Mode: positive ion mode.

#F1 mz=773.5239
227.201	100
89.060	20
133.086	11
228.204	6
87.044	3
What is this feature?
Main product ions: 227.201 C14H27O2+, 89.060 C4H9O2+. [M+H]+ of C38H76O15; probably CCCCCCCCCCCC(=O)OCCOCCOCCOCCOCCOCCOCCOCCOCCOCCOCCOCCOCCO or a near isomer. Likely class: Fatty Acyls. Confidence 0.73. Retention 6.6 min.
Structure candidates for C38H76O15 [M+H]+, most likely first: CCCCCCCCCCCC(=O)OCCOCCOCCOCCOCCOCCOCCOCCOCCOCCOCCOCCOCCO, p=0.73 | not listed, p=0.27

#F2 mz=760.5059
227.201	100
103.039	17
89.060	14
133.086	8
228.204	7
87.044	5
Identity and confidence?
Main product ions: 227.201 C14H27O2+, 103.039 C4H7O3+. Tentatively CCCCCCCCCCCC(=O)OCCOCCOCCOCCOCCOCCOCCOCCOCCOCCOCCOCC(=O)O or a related isomer (C36H70O15, [M+NH4]+). Confidence 0.67. Retention 6.6 min.
Structure candidates for C36H70O15 [M+NH4]+, most likely first: CCCCCCCCCCCC(=O)OCCOCCOCCOCCOCCOCCOCCOCCOCCOCCOCCOCC(=O)O, p=0.67 | not listed, p=0.33

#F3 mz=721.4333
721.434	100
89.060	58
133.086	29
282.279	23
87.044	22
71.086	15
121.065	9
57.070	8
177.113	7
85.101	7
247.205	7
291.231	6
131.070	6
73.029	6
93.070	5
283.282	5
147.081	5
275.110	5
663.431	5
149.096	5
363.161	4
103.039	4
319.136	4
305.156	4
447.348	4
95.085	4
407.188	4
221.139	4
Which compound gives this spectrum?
Peaks explained: 89.060 C4H9O2+, 87.044 C4H7O2+. [M+Na]+ of C34H66O14; probably CCCCCCCCCCCC(=O)OCCOCCOCCOCCOCCOCCOCCOCCOCCOCCOCC(=O)O or a near isomer. Confidence 0.72. Retention 6.6 min.
Structure candidates for C34H66O14 [M+Na]+, most likely first: CCCCCCCCCCCC(=O)OCCOCCOCCOCCOCCOCCOCCOCCOCCOCCOCC(=O)O, p=0.72 | not listed, p=0.28

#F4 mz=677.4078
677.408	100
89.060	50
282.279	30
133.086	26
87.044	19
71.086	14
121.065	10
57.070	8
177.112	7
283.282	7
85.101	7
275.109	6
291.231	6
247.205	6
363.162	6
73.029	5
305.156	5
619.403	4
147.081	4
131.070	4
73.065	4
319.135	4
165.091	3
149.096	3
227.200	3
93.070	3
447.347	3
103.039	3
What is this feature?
Tentatively CCCCCCCCCCCC(=O)OCCOCCOCCOCCOCCOCCOCCOCCOCCOCC(=O)O or a related isomer (C32H62O13, [M+Na]+). This scan alone may not settle the call. Confidence 0.59. Retention 6.6 min.
Structure candidates for C32H62O13 [M+Na]+, most likely first: CCCCCCCCCCCC(=O)OCCOCCOCCOCCOCCOCCOCCOCCOCCOCC(=O)O, p=0.59 | not listed, p=0.41

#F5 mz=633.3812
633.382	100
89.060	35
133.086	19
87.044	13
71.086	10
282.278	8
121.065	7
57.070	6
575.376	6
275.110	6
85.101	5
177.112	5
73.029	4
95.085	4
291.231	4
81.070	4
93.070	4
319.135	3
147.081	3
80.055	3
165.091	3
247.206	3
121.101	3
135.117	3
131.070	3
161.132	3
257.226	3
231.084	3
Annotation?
Tentatively CCCCCCCCCCCC(=O)OCCOCCOCCOCCOCCOCCOCCOCCOCC(=O)O or a related isomer (C30H58O12, [M+Na]+). Another ion of the same compound would help confirm this. Confidence 0.56. Retention 6.6 min.

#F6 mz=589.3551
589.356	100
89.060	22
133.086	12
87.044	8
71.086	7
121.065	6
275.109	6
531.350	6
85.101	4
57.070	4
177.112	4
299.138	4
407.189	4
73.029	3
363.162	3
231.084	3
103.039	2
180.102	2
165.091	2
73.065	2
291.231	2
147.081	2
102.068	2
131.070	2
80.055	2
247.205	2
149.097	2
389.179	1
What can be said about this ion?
Fragments: 89.060 C4H9O2+, 87.044 C4H7O2+, 71.086 C5H11+. Likely formula C28H54O11 ([M+Na]+, ion C28H54NaO11+). Confidence 0.81. Retention 6.6 min.
Structure candidates for C28H54O11 [M+Na]+, most likely first: CCCCCCCCCCCC(=O)OCCOCCOCCOCCOCCOCCOCCOCC(=O)O, p=0.22 | not listed, p=0.78

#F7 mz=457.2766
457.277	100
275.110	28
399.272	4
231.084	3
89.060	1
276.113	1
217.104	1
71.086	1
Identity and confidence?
Main product ions: 399.272 C20H40NaO6+, 275.110 C10H20NaO7+, 231.084 C8H16NaO6+. [M+Na]+ of C22H42O8; probably CCCCCCCCCCCC(=O)OCCOCCOCCOCCOCC(=O)O or a near isomer. Confidence 0.71. Retention 6.6 min.
Structure candidates for C22H42O8 [M+Na]+, most likely first: CCCCCCCCCCCC(=O)OCCOCCOCCOCCOCC(=O)O, p=0.71 | not listed, p=0.29

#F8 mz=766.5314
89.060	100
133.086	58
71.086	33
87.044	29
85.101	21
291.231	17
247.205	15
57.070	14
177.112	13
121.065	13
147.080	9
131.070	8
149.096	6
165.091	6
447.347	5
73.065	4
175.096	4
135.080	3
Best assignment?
Fragments: 291.231 C19H31O2+, 247.205 C17H27O+, 89.060 C4H9O2+, 87.044 C4H7O2+, 85.101 C6H13+, 71.086 C5H11+. Tentatively CCCCCCCCCc1ccc(OCCOCCOCCOCCOCCOCCOCCOCCOCCOCCOCCOCCO)cc1 or a related isomer (C39H72O13, [M+NH4]+). Confidence 0.52. Retention 6.6 min.
Structure candidates for C39H72O13 [M+NH4]+, most likely first: CCCCCCCCCc1ccc(OCCOCCOCCOCCOCCOCCOCCOCCOCCOCCOCCOCCO)cc1, p=0.33 | CCCCCCC(C)(C)c1ccc(OCCOCCOCCOCCOCCOCCOCCOCCOCCOCCOCCOCCO)cc1, p=0.04 | not listed, p=0.63

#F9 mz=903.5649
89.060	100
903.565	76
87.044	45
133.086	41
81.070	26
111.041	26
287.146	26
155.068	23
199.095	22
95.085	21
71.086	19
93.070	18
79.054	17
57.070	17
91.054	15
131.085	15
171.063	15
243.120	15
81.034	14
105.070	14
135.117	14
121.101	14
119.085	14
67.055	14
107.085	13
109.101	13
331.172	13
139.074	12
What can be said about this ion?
Tentatively CCCCCCCCCc1ccc(OCCOCCOCCOCCOCCOCCOCCOCCOCCOCCOCCOCCOCCOCCOCCO)cc1 or a related isomer (C45H84O16, [M+Na]+). Another ion of the same compound would help confirm this. Confidence 0.51. Retention 6.7 min.

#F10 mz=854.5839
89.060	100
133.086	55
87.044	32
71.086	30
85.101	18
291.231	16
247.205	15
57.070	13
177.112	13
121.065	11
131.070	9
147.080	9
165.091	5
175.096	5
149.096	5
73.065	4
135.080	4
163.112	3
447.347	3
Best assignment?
Assigned ions: 89.060 C4H9O2+, 87.044 C4H7O2+, 71.086 C5H11+. Tentatively CCCCCCCCCc1ccc(OCCOCCOCCOCCOCCOCCOCCOCCOCCOCCOCCOCCOCCOCCO)cc1 or a related isomer (C43H80O15, [M+NH4]+). Confidence 0.52. Retention 6.7 min.
Structure candidates for C43H80O15 [M+NH4]+, most likely first: CCCCCCCCCc1ccc(OCCOCCOCCOCCOCCOCCOCCOCCOCCOCCOCCOCCOCCOCCO)cc1, p=0.33 | CCC(C)CCC(CC)c1ccc(OCCOCCOCCOCCOCCOCCOCCOCCOCCOCCOCCOCCOCCOCCO)cc1, p=0.06 | CCCCCCC(C)(C)c1ccc(OCCOCCOCCOCCOCCOCCOCCOCCOCCOCCOCCOCCOCCOCCO)cc1, p=0.04 | not listed, p=0.57

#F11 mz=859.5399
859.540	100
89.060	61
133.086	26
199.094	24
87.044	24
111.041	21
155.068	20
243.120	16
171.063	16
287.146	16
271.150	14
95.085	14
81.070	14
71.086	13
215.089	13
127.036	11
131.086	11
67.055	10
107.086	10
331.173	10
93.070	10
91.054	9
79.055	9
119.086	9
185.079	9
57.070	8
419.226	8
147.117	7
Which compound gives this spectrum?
Assigned ions: 199.094 C8H16NaO4+, 111.041 C4H8NaO2+, 89.060 C4H9O2+, 87.044 C4H7O2+. Likely formula C43H80O15 ([M+Na]+, ion C43H80NaO15+). Confidence 0.75. Retention 6.7 min.
Structure candidates for C43H80O15 [M+Na]+, most likely first: CCCCCCCCCc1ccc(OCCOCCOCCOCCOCCOCCOCCOCCOCCOCCOCCOCCOCCOCCO)cc1, p=0.23 | not listed, p=0.77

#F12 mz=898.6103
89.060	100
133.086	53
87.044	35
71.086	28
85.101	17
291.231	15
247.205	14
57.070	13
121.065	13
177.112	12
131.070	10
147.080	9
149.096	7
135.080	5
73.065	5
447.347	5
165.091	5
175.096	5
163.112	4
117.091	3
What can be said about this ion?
Tentatively CCCCCCCCCc1ccc(OCCOCCOCCOCCOCCOCCOCCOCCOCCOCCOCCOCCOCCOCCOCCO)cc1 or a related isomer (C45H84O16, [M+NH4]+). Confidence 0.52. Retention 6.7 min.
Structure candidates for C45H84O16 [M+NH4]+, most likely first: CCCCCCCCCc1ccc(OCCOCCOCCOCCOCCOCCOCCOCCOCCOCCOCCOCCOCCOCCOCCO)cc1, p=0.39 | CCC(C)CCC(CC)c1ccc(OCCOCCOCCOCCOCCOCCOCCOCCOCCOCCOCCOCCOCCOCCOCCO)cc1, p=0.04 | not listed, p=0.57

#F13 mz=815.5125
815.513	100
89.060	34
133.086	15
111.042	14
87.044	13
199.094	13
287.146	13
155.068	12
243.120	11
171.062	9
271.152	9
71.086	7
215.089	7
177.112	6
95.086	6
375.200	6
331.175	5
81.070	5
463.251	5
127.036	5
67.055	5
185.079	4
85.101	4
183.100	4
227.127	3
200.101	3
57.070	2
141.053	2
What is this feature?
Assigned ions: 111.042 C4H8NaO2+, 89.060 C4H9O2+. Tentatively CCCCCCCCCc1ccc(OCCOCCOCCOCCOCCOCCOCCOCCOCCOCCOCCOCCOCCO)cc1 or a related isomer (C41H76O14, [M+Na]+). Confidence 0.51. Retention 6.7 min.
Structure candidates for C41H76O14 [M+Na]+, most likely first: CCCCCCCCCc1ccc(OCCOCCOCCOCCOCCOCCOCCOCCOCCOCCOCCOCCOCCO)cc1, p=0.32 | CCCCCCC(C)(C)c1ccc(OCCOCCOCCOCCOCCOCCOCCOCCOCCOCCOCCOCCOCCO)cc1, p=0.10 | not listed, p=0.58

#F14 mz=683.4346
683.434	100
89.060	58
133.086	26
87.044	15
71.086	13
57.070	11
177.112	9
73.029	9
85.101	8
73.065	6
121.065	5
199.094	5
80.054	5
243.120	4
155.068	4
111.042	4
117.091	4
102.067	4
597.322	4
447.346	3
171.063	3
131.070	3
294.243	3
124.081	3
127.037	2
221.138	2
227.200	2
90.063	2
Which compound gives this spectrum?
Likely formula C35H64O11 ([M+Na]+, ion C35H64NaO11+). Confidence 0.81. Retention 6.7 min.
Structure candidates for C35H64O11 [M+Na]+, most likely first: CCCCCCC(C)(C)c1ccc(OCCOCCOCCOCCOCCOCCOCCOCCOCCOCCO)cc1, p=0.13 | CCCCCCCCCc1ccc(OCCOCCOCCOCCOCCOCCOCCOCCOCCOCCO)cc1, p=0.08 | not listed, p=0.79

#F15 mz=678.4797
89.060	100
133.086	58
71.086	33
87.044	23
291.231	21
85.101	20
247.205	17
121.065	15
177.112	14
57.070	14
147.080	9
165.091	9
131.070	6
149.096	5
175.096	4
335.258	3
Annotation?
Assigned ions: 291.231 C19H31O2+, 89.060 C4H9O2+, 87.044 C4H7O2+, 71.086 C5H11+. Tentatively CCCCCCCCCc1ccc(OCCOCCOCCOCCOCCOCCOCCOCCOCCOCCO)cc1 or a related isomer (C35H64O11, [M+NH4]+). Confidence 0.52. Retention 6.7 min.
Structure candidates for C35H64O11 [M+NH4]+, most likely first: CCCCCCCCCc1ccc(OCCOCCOCCOCCOCCOCCOCCOCCOCCOCCO)cc1, p=0.18 | CCCCCCC(C)(C)c1ccc(OCCOCCOCCOCCOCCOCCOCCOCCOCCOCCO)cc1, p=0.14 | CC(C)CC(C)CC(C)c1ccc(OCCOCCOCCOCCOCCOCCOCCOCCOCCOCCO)cc1, p=0.06 | not listed, p=0.62

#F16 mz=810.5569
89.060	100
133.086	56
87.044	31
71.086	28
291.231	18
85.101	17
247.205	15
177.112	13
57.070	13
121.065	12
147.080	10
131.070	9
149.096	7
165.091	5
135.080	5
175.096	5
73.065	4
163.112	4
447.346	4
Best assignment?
Tentatively CCCCCCCCCc1ccc(OCCOCCOCCOCCOCCOCCOCCOCCOCCOCCOCCOCCOCCO)cc1 or a related isomer (C41H76O14, [M+NH4]+). Confidence 0.52. Retention 6.7 min.
Structure candidates for C41H76O14 [M+NH4]+, most likely first: CCCCCCCCCc1ccc(OCCOCCOCCOCCOCCOCCOCCOCCOCCOCCOCCOCCOCCO)cc1, p=0.23 | CCCCCCC(C)(C)c1ccc(OCCOCCOCCOCCOCCOCCOCCOCCOCCOCCOCCOCCOCCO)cc1, p=0.05 | CCC(C)CCC(CC)c1ccc(OCCOCCOCCOCCOCCOCCOCCOCCOCCOCCOCCOCCOCCO)cc1, p=0.05 | CCCCCC(C)(CC)c1ccc(OCCOCCOCCOCCOCCOCCOCCOCCOCCOCCOCCOCCOCCO)cc1, p=0.03 | not listed, p=0.64

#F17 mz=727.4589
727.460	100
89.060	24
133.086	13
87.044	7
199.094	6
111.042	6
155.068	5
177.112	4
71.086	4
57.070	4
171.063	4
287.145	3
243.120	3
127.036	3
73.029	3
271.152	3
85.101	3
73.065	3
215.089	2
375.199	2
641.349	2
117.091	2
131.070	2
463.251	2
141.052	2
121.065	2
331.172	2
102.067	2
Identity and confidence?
Main product ions: 199.094 C8H16NaO4+, 111.042 C4H8NaO2+, 89.060 C4H9O2+, 87.044 C4H7O2+. Likely formula C37H68O12 ([M+Na]+, ion C37H68NaO12+). Confidence 0.71. Retention 6.7 min.
Structure candidates for C37H68O12 [M+Na]+, most likely first: CCCCCCC(C)(C)c1ccc(OCCOCCOCCOCCOCCOCCOCCOCCOCCOCCOCCO)cc1, p=0.14 | CCCCCCCCCc1ccc(OCCOCCOCCOCCOCCOCCOCCOCCOCCOCCOCCO)cc1, p=0.06 | not listed, p=0.80

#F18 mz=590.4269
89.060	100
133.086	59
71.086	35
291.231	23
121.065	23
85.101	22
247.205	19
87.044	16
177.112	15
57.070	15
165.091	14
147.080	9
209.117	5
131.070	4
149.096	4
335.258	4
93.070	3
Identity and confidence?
Tentatively CCCCCCCCCc1ccc(OCCOCCOCCOCCOCCOCCOCCOCCO)cc1 or a related isomer (C31H56O9, [M+NH4]+). Likely class: Phenol ethers. Confidence 0.52. Retention 6.7 min.
Structure candidates for C31H56O9 [M+NH4]+, most likely first: CCCCCCCCCc1ccc(OCCOCCOCCOCCOCCOCCOCCOCCO)cc1, p=0.30 | CCCCCCC(C)(C)c1ccc(OCCOCCOCCOCCOCCOCCOCCOCCO)cc1, p=0.20 | not listed, p=0.50

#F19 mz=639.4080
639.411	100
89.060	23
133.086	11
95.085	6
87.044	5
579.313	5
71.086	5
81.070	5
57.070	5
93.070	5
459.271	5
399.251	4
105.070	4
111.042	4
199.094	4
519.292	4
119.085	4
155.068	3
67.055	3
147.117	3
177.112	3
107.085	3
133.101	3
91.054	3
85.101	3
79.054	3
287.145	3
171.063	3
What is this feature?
Ion formula probably C35H59O10+. This scan alone may not settle the call. Confidence 0.77. Retention 6.7 min.

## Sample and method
Organism or sample type: Homo sapiens
MS platform: Q Exactive
Study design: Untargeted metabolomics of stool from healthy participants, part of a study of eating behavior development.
Material: stool
Extract: ethanol-water (9:1)
Method: C18 RP-UHPLC, Q Exactive, positive mode
Clinical group: healthy
Dataset: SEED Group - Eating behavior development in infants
Tags: Metabolomics
Repository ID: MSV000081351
